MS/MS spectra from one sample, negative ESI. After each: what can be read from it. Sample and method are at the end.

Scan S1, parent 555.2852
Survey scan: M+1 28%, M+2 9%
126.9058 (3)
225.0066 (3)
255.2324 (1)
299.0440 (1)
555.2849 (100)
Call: Ion formula C25H47O11S-; adduct and structure open. Class: Glycerolipids. A better scan would help confirm this. Confidence 0.91. RT = 421 s.
Peaks:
  555.2849 = C25H47O11S- precursor
  299.0440 = C9H15O9S-
  255.2324 = C16H31O2-
  225.0066 = C6H9O7S-

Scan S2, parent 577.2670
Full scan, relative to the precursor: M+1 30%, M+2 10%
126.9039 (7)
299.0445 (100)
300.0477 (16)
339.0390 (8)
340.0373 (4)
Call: Tentatively the lipid SQMG 16:0 (C25H48O11S, [M+Na-2H]-). This ion alone may not settle the call. Confidence 0.67. RT = 422 s.
Peaks:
  339.0390 = C11H15O10S-
  299.0445 = C9H15O9S-

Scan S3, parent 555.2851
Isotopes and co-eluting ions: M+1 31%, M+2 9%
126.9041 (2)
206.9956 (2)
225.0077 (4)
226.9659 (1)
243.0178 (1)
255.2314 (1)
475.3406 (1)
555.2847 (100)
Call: Likely the lipid SQMG 16:0 (C25H48O11S, [M-H]-). A better scan would help confirm this. Confidence 0.70. RT = 422 s.
Peaks:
  555.2847 = C25H47O11S- precursor
  243.0178 = C6H11O8S-
  225.0077 = C6H9O7S-

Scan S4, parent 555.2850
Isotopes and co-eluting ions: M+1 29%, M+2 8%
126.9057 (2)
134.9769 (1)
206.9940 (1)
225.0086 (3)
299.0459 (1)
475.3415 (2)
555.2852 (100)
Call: Ion C25H47O11S-, likely [M-H]- of C25H48O11S; structure open. RT = 425 s

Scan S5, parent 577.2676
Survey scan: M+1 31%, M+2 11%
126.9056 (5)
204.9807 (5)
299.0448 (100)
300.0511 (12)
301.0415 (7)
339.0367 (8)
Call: Tentatively the lipid SQMG 16:0 (C25H48O11S, [M+Na-2H]-). This ion alone may not settle the call. Confidence 0.67. RT = 425 s.
Peaks:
  339.0367 = C9H16NaO10S-
  299.0448 = C9H15O9S-
  204.9807 = C6H5O6S-

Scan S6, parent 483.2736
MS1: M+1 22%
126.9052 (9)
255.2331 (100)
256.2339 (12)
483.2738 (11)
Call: Likely the lipid LPG 16:0 (C22H45O9P, [M-H]-). Confidence 0.81. RT = 426 s.
Peaks:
  483.2738 = C22H44O9P- precursor
  255.2331 = C16H31O2-

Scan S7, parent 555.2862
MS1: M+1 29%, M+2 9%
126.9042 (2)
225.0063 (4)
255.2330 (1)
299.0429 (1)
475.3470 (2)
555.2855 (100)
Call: Ion formula C25H47O11S-; adduct and structure open. RT = 426 s

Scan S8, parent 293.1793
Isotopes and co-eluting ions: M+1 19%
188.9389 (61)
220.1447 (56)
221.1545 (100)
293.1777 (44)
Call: Ion formula C14H29O4S-; adduct and structure open. A better scan would help confirm this. RT = 433 s

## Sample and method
Species: Asparagopsis taxiformis
MS platform: Bruker timsTOF
Preparation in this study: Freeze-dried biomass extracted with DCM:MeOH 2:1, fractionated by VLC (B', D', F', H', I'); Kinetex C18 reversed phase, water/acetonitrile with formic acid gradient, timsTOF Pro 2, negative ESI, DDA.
Run details: sampling year: 2022; time: Fall; material: gametophyte thalli; extract: crude extract; month: 10
Study: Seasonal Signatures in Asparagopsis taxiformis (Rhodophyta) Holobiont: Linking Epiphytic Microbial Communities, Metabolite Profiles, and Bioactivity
